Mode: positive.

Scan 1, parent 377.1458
86.0965 : 5% C5H12N+
129.1006 : 7% C6H13N2O+
137.0603 : 6% C8H9O2+
162.0552 : 7% C9H8NO2+
172.0856 : 17% C10H10N3+
200.0809 : 10% C11H10N3O+
200.1289 : 10%
214.0456 : 8% C7H8N3O5+
216.0764 : 11% C11H10N3O2+
243.0875 : 100%
244.0913 : 12%
323.1952 : 5%
359.1362 : 5% C17H19N4O5+
377.1453 : 36% C17H21N4O6+ precursor
-> Likely Riboflavin, Cc1cc2nc3c(=O)[nH]c(=O)nc-3n(CC(O)C(O)C(O)CO)c2cc1C (C17H20N4O6, [M+H]+). Eluted at 229 s.
Possible structures for C17H20N4O6 [M+H]+ (probability): Riboflavin, Cc1cc2nc3c(=O)[nH]c(=O)nc-3n(CC(O)C(O)C(O)CO)c2cc1C 90%; not listed 10%

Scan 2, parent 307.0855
93.0333 : 23% C6H5O+
96.0686 : 24%
108.0446 : 21% C6H6NO+
120.0442 : 54% C7H6NO+
123.0794 : 65% C8H11O+
124.0860 : 100% C6H10N3+
136.0383 : 44% C7H6NO2+
148.0504 : 74% C7H6N3O+
184.0062 : 63% C7H6NO3S+
186.0345 : 25%
204.0435 : 78% C6H10N3O3S+
213.1132 : 14% C12H13N4+
241.1088 : 66% C13H13N4O+
307.0857 : 96% C13H15N4O3S+ precursor
-> Likely Cc1cc(C)nc(NS(=O)(=O)c2ccc(NC=O)cc2)n1 (C13H14N4O3S, [M+H]+). Likely class: Benzene and substituted derivatives. Eluted at 231 s.
Possible structures for C13H14N4O3S [M+H]+ (probability): Cc1cc(C)nc(NS(=O)(=O)c2ccc(NC=O)cc2)n1 71%; not listed 29%

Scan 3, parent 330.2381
72.0813 : 21% C4H10N+
86.0954 : 45% C5H12N+
120.0812 : 9% C8H10N+
123.0438 : 11% C7H7O2+
128.1072 : 14% C7H14NO+
129.1005 : 7% C6H13N2O+
145.0617 : 9% C5H9N2O3+
149.0586 : 18% C9H9O2+
164.0708 : 100% C9H10NO2+
165.0742 : 50%
171.1484 : 21% C9H19N2O+
173.1283 : 89% C8H17N2O2+
270.1823 : 9% C13H24N3O3+
279.1014 : 13%
-> C16H32N3O4+; most likely C16H31N3O4 as [M+H]+. No structure assigned. This scan alone may not settle the call. Eluted at 236 s.

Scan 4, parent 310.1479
84.0815 : 13% C5H10N+
86.0962 : 8% C5H12N+
100.0210 : 37% C4H6NS+
104.9995 : 13% C3H5O2S+
110.0703 : 11%
120.0802 : 11% C8H10N+
129.1000 : 8%
130.0863 : 5% C6H12NO2+
146.0264 : 100% C5H8NO2S+
147.0300 : 8%
165.0477 : 6%
211.0534 : 20%
211.1072 : 11%
310.1484 : 59% C16H24NO3S+ precursor
-> Ion formula probably C16H24NO3S+. This scan alone may not settle the call. Eluted at 221 s.
Possible structures for C16H23NO3S [M+H]+ (probability): CCC(C)(C)c1ccc(OCC2NC(C(=O)O)CS2)cc1 21%; Cc1ccc(C(C)(C)C)c(OCC2NC(C(=O)O)CS2)c1 4%; not listed 75%

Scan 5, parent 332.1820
84.0453 : 41% C4H6NO+
84.0797 : 25% C5H10N+
86.0966 : 80% C5H12N+
102.0551 : 88% C4H8NO2+
110.0728 : 24%
116.0706 : 30% C5H10NO2+
129.1016 : 22% C6H13N2O+
130.0855 : 100% C6H12NO2+
132.1012 : 37% C6H14NO2+
155.0809 : 24% C7H11N2O2+
173.0919 : 59% C7H13N2O3+
175.1086 : 32% C7H15N2O3+
197.1293 : 28% C10H17N2O2+
217.1175 : 31% C9H17N2O4+
-> C14H26N3O6+; most likely C14H25N3O6 as [M+H]+. No structure assigned. Eluted at 206 s.

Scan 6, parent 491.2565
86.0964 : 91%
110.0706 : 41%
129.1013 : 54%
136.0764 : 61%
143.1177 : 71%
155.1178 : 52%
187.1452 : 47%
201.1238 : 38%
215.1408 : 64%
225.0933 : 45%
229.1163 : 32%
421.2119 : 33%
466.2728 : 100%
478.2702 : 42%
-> Small ions: 86.0964 C5H12N+. Eluted at 228 s.

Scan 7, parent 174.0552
128.0494 : 100% C9H6N+
129.0482 : 14%
130.0428 : 1%
146.0603 : 64% C9H8NO+
147.0629 : 8%
-> Tentatively 2-quinolinecarboxylic acid, O=C(O)c1ccc2ccccc2n1 (C10H7NO2, [M+H]+). Eluted at 209 s.
Possible structures for C10H7NO2 [M+H]+ (probability): 2-quinolinecarboxylic acid, O=C(O)c1ccc2ccccc2n1 64%; not listed 36%

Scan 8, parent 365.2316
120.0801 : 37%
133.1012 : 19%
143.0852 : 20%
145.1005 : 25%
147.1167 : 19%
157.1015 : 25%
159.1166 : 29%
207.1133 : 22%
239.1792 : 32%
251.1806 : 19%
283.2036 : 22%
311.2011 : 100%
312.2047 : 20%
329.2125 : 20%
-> Precursor loses 2 H2O to 329.2125, 3 H2O to 311.2011. Small ions: 133.1012 C10H13+. Eluted at 250 s.

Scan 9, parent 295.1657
86.0946 : 4% C5H12N+
91.0532 : 9% C7H7+
97.0754 : 4% C5H9N2+
119.0486 : 17% C8H7O+
120.0807 : 3%
129.1024 : 4%
136.0732 : 100%
137.0783 : 8%
162.0414 : 35%
163.0447 : 3%
174.0555 : 22%
195.1129 : 15% C10H15N2O2+
197.1296 : 11% C10H17N2O2+
295.1664 : 17% C15H23N2O4+ precursor
-> [M+H]+ of C15H22N2O4; probably H-Tyr-Leu-OH, CC(C)CC(NC(=O)C(N)Cc1ccc(O)cc1)C(=O)O or a near isomer. Eluted at 219 s.

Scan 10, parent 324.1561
70.0655 : 19% C4H8N+
84.0813 : 15% C5H10N+
86.0977 : 20% C5H12N+
110.0700 : 17% C5H8N3+
116.0692 : 12% C5H10NO2+
120.0803 : 82% C8H10N+
129.1026 : 31% C6H13N2O+
131.0817 : 21% C5H11N2O2+
136.0761 : 12% C8H10NO+
144.0809 : 100% C10H10N+
145.0827 : 20%
166.0866 : 76% C9H12NO2+
167.0896 : 15%
213.1230 : 41% C10H17N2O3+
-> Ion formula probably C15H22N3O5+. Eluted at 210 s.
Possible structures for C15H21N3O5 [M+H]+ (probability): Ala-Ser-Phe, CC(N)C(=O)NC(CO)C(=O)NC(Cc1ccccc1)C(=O)O 17%; not listed 83%

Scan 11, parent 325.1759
83.0477 : 1%
101.0592 : 2% C5H9O2+
124.0628 : 2%
125.0708 : 4% C6H9N2O+
126.0545 : 7% C6H8NO2+
151.0862 : 1%
163.0858 : 1% C9H11N2O+
207.1125 : 20% C11H15N2O2+
208.1153 : 2%
225.1235 : 29% C11H17N2O3+
226.1265 : 3%
307.1657 : 7% C16H23N2O4+
308.1678 : 1%
325.1756 : 100% C16H25N2O5+ precursor
-> Ion formula probably C16H25N2O5+. This scan alone may not settle the call. Eluted at 225 s.

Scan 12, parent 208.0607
89.0384 : 1%
92.0494 : 2%
106.0649 : 1%
107.0495 : 2%
116.0493 : 14% C8H6N+
117.0538 : 1%
134.0600 : 19% C8H8NO+
135.0645 : 1%
144.0444 : 27% C9H6NO+
145.0483 : 2%
148.0395 : 6% C8H6NO2+
162.0551 : 100% C9H8NO2+
163.0584 : 8%
-> The ion is C10H10NO4+. Likely class: Indoles and derivatives. This scan alone may not settle the call. Eluted at 214 s.

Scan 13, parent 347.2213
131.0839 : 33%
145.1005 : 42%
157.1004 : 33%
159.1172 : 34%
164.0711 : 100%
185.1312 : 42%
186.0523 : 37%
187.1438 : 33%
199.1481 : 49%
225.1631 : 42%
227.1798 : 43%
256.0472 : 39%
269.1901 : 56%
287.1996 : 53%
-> Precursor loses C2H4O2 to 287.1996. Eluted at 237 s.

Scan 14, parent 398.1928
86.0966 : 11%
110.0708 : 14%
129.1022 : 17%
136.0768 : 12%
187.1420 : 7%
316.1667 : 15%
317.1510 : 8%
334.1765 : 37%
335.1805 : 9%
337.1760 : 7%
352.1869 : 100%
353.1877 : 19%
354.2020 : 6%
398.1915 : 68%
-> Precursor loses CH2O2 to 352.1869, CH2O2 + H2O to 334.1765. Candidate ion formulas, none certain: C18H28N3O7+ (score 0.61, explains 94%). If right, neutral C18H27N3O7, [M+H]+. Assuming C18H28N3O7+: fragment formulas: 354.2020 C17H28N3O5+, 352.1869 C17H26N3O5+, 337.1760 C17H25N2O5+, 334.1765 C17H24N3O4+, 317.1510 C17H21N2O4+, 316.1667 C17H22N3O3+, 187.1420 C9H19N2O2+, 136.0768 C8H10NO+, 129.1022 C6H13N2O+, 110.0708 C5H8N3+, 86.0966 C5H12N+. Eluted at 223 s.

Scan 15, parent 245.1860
69.0699 : 11% C5H9+
70.0664 : 5% C4H8N+
84.0802 : 35% C5H10N+
86.0960 : 100% C5H12N+
87.0997 : 5%
110.0704 : 5%
120.0789 : 7% C8H10N+
129.1018 : 11% C6H13N2O+
130.0621 : 11%
130.0856 : 12% C6H12NO2+
147.1122 : 7% C6H15N2O2+
162.0553 : 11%
174.0573 : 6%
238.0375 : 7%
-> Tentatively Leucylleucine, CC(C)CC(N)C(=O)NC(CC(C)C)C(=O)O or a related isomer (C12H24N2O3, [M+H]+). Likely class: Carboxylic acids and derivatives. Eluted at 217 s.
Possible structures for C12H24N2O3 [M+H]+ (probability): Leucylleucine, CC(C)CC(N)C(=O)NC(CC(C)C)C(=O)O 11%; Isoleucylisoleucine, CCC(C)C(N)C(=O)NC(C(=O)O)C(C)CC 6%; H-Leu-Ile-OH, CCC(C)C(NC(=O)C(N)CC(C)C)C(=O)O 6%; H-Ile-Leu-OH, CCC(C)C(N)C(=O)NC(CC(C)C)C(=O)O 3%; not listed 74%

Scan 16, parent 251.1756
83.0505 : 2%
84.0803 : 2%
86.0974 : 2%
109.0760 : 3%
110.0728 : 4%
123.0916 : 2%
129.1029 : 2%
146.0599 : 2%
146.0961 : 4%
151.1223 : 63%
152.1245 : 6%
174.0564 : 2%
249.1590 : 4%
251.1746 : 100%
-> Candidate ion formulas, none certain: C14H23N2O2+ (score 0.26, explains 79%); C12H28O3P+ (score 0.19, explains 54%). Eluted at 221 s.

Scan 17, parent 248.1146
84.0802 : 8% C5H10N+
144.0807 : 9%
182.0623 : 9%
189.1013 : 12%
202.0727 : 43% C9H8N5O+
203.0784 : 10%
214.0712 : 15% C10H8N5O+
215.0797 : 67%
216.0849 : 22%
217.0970 : 58%
218.1035 : 17% C10H12N5O+
230.1035 : 92% C11H12N5O+
231.1068 : 7%
248.1144 : 100% C11H14N5O2+ precursor
-> Ion formula probably C11H14N5O2+. Eluted at 204 s.
Possible structures for C11H13N5O2 [M+H]+ (probability): CC(CO)c1cn2c3nc[nH]c3c(=O)n(C)c2n1 (in silico) 13%; not listed 87%

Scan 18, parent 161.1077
91.0538 : 6% C7H7+
103.0541 : 3%
115.0539 : 17% C9H7+
116.0578 : 5%
117.0682 : 19% C9H9+
118.0650 : 3%
128.0498 : 3%
142.0643 : 3%
143.0725 : 39%
144.0442 : 10%
144.0808 : 100% C10H10N+
145.0655 : 5%
145.0847 : 9%
155.0605 : 17%
-> Likely Tryptamine, NCCc1c[nH]c2ccccc12 (C10H12N2, [M+H]+). Likely class: Indoles and derivatives. Eluted at 201 s.
Possible structures for C10H12N2 [M+H]+ (probability): Tryptamine, NCCc1c[nH]c2ccccc12 83%; not listed 17%

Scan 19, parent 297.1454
84.0807 : 13% C5H10N+
86.0955 : 8% C5H12N+
110.0696 : 8%
120.0796 : 8% C8H10N+
126.0551 : 27% C6H8NO2+
129.1016 : 11% C6H13N2O+
164.0704 : 10% C9H10NO2+
192.1016 : 100% C11H14NO2+
193.1044 : 8%
194.1189 : 36% C11H16NO2+
210.1133 : 36% C11H16NO3+
253.1566 : 9% C13H21N2O3+
255.1326 : 30% C12H19N2O4+
297.1444 : 45% C14H21N2O5+ precursor
-> C14H21N2O5+; most likely C14H20N2O5 as [M+H]+. No structure assigned. Likely class: Carboxylic acids and derivatives. Eluted at 198 s.
Possible structures for C14H20N2O5 [M+H]+ (probability): CC(=O)NC(CCCCn1cc(O)c(=O)cc1C)C(=O)O (in silico) 10%; CC(=O)NC(CCCCn1ccc(=O)c(O)c1C)C(=O)O (in silico) 5%; CC(=O)NC(CCCCNCC(=O)c1ccco1)C(=O)O (in silico) 3%; not listed 82%

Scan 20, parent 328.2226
70.0649 : 34% C4H8N+
72.0805 : 26% C4H10N+
84.0803 : 19% C5H10N+
86.0963 : 100% C5H12N+
110.0697 : 48% C5H8N3+
116.0700 : 93% C5H10NO2+
120.0805 : 56% C8H10N+
129.1031 : 26% C6H13N2O+
132.0438 : 26% C8H6NO+
136.0746 : 17% C8H10NO+
173.1288 : 19% C8H17N2O2+
183.1511 : 37%
185.1641 : 50% C10H21N2O+
187.1425 : 22% C9H19N2O2+
-> C16H30N3O4+; most likely C16H29N3O4 as [M+H]+. No structure assigned. This scan alone may not settle the call. Eluted at 221 s.

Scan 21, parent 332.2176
72.0807 : 12% C4H10N+
74.0602 : 5% C3H8NO+
86.0966 : 14% C5H12N+
101.0700 : 9% C4H9N2O+
110.0957 : 5% C7H12N+
120.0801 : 10% C8H10N+
128.1069 : 21% C7H14NO+
129.1022 : 17% C6H13N2O+
165.0177 : 5% C8H5O4+
173.1281 : 100% C8H17N2O2+
174.1325 : 8%
187.1451 : 6% C9H19N2O2+
188.0688 : 5%
289.2047 : 6%
-> C15H30N3O5+; most likely C15H29N3O5 as [M+H]+. No structure assigned. Eluted at 222 s.
Possible structures for C15H29N3O5 [M+H]+ (probability): Thr-Val-Ile, CCC(C)C(NC(=O)C(NC(=O)C(N)C(C)O)C(C)C)C(=O)O 19%; Thr-Val-Leu, CC(C)CC(NC(=O)C(NC(=O)C(N)C(C)O)C(C)C)C(=O)O 17%; not listed 64%

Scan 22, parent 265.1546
70.0653 : 4% C4H8N+
72.0798 : 14% C4H10N+
86.0975 : 4%
93.0723 : 2%
103.0541 : 11% C8H7+
104.0551 : 3%
110.0706 : 3%
116.0700 : 13% C5H10NO2+
120.0807 : 100% C8H10N+
121.0834 : 8%
129.1019 : 2%
134.0944 : 3%
146.0595 : 4%
166.0855 : 7% C9H12NO2+
-> C14H21N2O3+; most likely C14H20N2O3 as [M+H]+. No structure assigned. Likely class: Carboxylic acids and derivatives. Eluted at 220 s.
Possible structures for C14H20N2O3 [M+H]+ (probability): Valylphenylalanine, CC(C)C(N)C(=O)NC(Cc1ccccc1)C(=O)O 10%; not listed 90%

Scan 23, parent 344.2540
72.0796 : 22% C4H10N+
86.0961 : 100% C5H12N+
130.0866 : 10% C6H12NO2+
132.1013 : 10% C6H14NO2+
157.1000 : 6% C12H13+
182.0497 : 6%
183.0541 : 7%
185.1646 : 51% C10H21N2O+
186.1675 : 5%
209.0307 : 5%
213.1601 : 8% C11H21N2O2+
231.1688 : 12% C11H23N2O3+
245.1874 : 5%
261.1109 : 5%
-> Tentatively Val-Leu-Ile, CCC(C)C(NC(=O)C(CC(C)C)NC(=O)C(N)C(C)C)C(=O)O or a related isomer (C17H33N3O4, [M+H]+). Likely class: Polypeptides. Eluted at 247 s.
Possible structures for C17H33N3O4 [M+H]+ (probability): Val-Ile-Ile, CCC(C)C(NC(=O)C(NC(=O)C(N)C(C)C)C(C)CC)C(=O)O 6%; Val-Ile-Leu, CCC(C)C(NC(=O)C(N)C(C)C)C(=O)NC(CC(C)C)C(=O)O 4%; Val-Leu-Ile, CCC(C)C(NC(=O)C(CC(C)C)NC(=O)C(N)C(C)C)C(=O)O 3%; not listed 87%

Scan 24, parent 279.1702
92.0491 : 34% C6H6N+
108.0439 : 60% C6H6NO+
109.0473 : 4%
110.0596 : 5% C6H8NO+
120.0797 : 4% C8H10N+
122.0711 : 8%
124.0867 : 100%
125.0727 : 4%
125.0885 : 6%
156.0114 : 59%
186.0329 : 20%
204.0439 : 71%
205.0458 : 4%
213.1136 : 22%
-> Tentatively H-Leu-Phe-OH, CC(C)CC(N)C(=O)NC(Cc1ccccc1)C(=O)O or a related isomer (C15H22N2O3, [M+H]+). Likely class: Carboxylic acids and derivatives. Eluted at 233 s.
Possible structures for C15H22N2O3 [M+H]+ (probability): H-Leu-Phe-OH, CC(C)CC(N)C(=O)NC(Cc1ccccc1)C(=O)O 43%; H-Ile-Phe, CCC(C)C(N)C(=O)NC(Cc1ccccc1)C(=O)O 8%; not listed 49%

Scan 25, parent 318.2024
72.0801 : 23% C4H10N+
84.0807 : 24% C5H10N+
85.0395 : 51% C3H5N2O+
86.0958 : 44% C5H12N+
102.0911 : 26% C5H12NO+
110.0708 : 13% C5H8N3+
114.0916 : 16% C6H12NO+
120.0803 : 18% C8H10N+
129.1020 : 21% C6H13N2O+
130.0848 : 16% C6H12NO2+
143.1175 : 10% C7H15N2O+
155.1062 : 14% C9H15O2+
159.1127 : 100% C7H15N2O2+
173.1266 : 25% C8H17N2O2+
-> Tentatively Ser-Val-Leu, CC(C)CC(NC(=O)C(NC(=O)C(N)CO)C(C)C)C(=O)O or a related isomer (C14H27N3O5, [M+H]+). Likely class: Carboxylic acids and derivatives. This scan alone may not settle the call. Eluted at 222 s.
Possible structures for C14H27N3O5 [M+H]+ (probability): Ser-Val-Ile, CCC(C)C(NC(=O)C(NC(=O)C(N)CO)C(C)C)C(=O)O 18%; Ser-Val-Leu, CC(C)CC(NC(=O)C(NC(=O)C(N)CO)C(C)C)C(=O)O 13%; Ser-Leu-Val, CC(C)CC(NC(=O)C(N)CO)C(=O)NC(C(=O)O)C(C)C 6%; not listed 63%

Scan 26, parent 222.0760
116.0491 : 8% C8H6N+
134.0600 : 10% C8H8NO+
135.0649 : 2%
144.0446 : 16% C9H6NO+
145.0470 : 2%
148.0406 : 5% C8H6NO2+
162.0549 : 100% C9H8NO2+
163.0584 : 7%
164.0150 : 1%
164.0677 : 2%
165.0234 : 6%
-> C11H12NO4+; most likely C11H11NO4 as [M+H]+. No structure assigned. This scan alone may not settle the call. Eluted at 245 s.
Possible structures for C11H11NO4 [M+H]+ (probability): Methyl 5-hydroxyoxindole-3-acetate, COC(=O)CC1C(=O)Nc2ccc(O)cc21 10%; 3,5-dihydroxy-3-(2-oxopropyl)-1H-indol-2-one, CC(=O)CC1(O)C(=O)Nc2ccc(O)cc21 4%; not listed 86%

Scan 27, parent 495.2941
86.0969 : 15% C5H12N+
129.1032 : 16% C6H13N2O+
129.1374 : 10% C7H17N2+
136.0759 : 15% C8H10NO+
155.1184 : 19% C8H15N2O+
187.1437 : 10% C9H19N2O2+
265.0861 : 18% C17H13O3+
279.1345 : 11%
301.0734 : 46%
302.0753 : 11%
466.2701 : 27% C27H36N3O4+
467.2711 : 13%
493.2794 : 22%
495.2984 : 100% C28H39N4O4+ precursor
-> C28H39N4O4+; most likely C28H38N4O4 as [M+H]+. No structure assigned. This scan alone may not settle the call. Eluted at 233 s.
Possible structures for C28H38N4O4 [M+H]+ (probability): O=C1CC2NCCCNCCCCN(CCCN1)C(=O)CCc1ccc(O)c(c1)Oc1ccc2cc1 (in silico) 11%; O=C1CC2NCCCNCCCCN(CCCN1)C(=O)C(Cc1ccc(O)cc1)c1cc2ccc1O (in silico) 3%; not listed 86%

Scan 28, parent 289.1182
70.0648 : 13% C4H8N+
84.0802 : 8% C5H10N+
86.0956 : 7% C5H12N+
110.0705 : 7%
116.0701 : 36% C5H10NO2+
120.0432 : 5% C7H6NO+
129.1013 : 6%
144.0800 : 3%
146.0612 : 5% C9H8NO+
174.0547 : 100% C10H8NO2+
175.0569 : 8%
236.0244 : 4%
238.0409 : 6%
254.0282 : 4%
-> Tentatively O=C(O)C1CCCN1C(C(=O)O)c1c[nH]c2ccccc12 (C15H16N2O4, [M+H]+). Likely class: Carboxylic acids and derivatives. Eluted at 215 s.
Possible structures for C15H16N2O4 [M+H]+ (probability): O=C(O)C1CCCN1C(C(=O)O)c1c[nH]c2ccccc12 63%; not listed 37%

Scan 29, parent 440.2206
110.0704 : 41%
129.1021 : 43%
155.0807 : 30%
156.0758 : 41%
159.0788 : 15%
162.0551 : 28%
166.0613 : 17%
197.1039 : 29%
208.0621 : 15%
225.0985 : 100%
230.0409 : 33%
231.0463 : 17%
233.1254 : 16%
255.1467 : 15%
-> No annotation. Eluted at 216 s.

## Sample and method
Source: Rattus norvegicus
MS platform: impact
Material: cecal content
Method: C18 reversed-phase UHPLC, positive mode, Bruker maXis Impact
Keywords: GNPS, Metabolomics
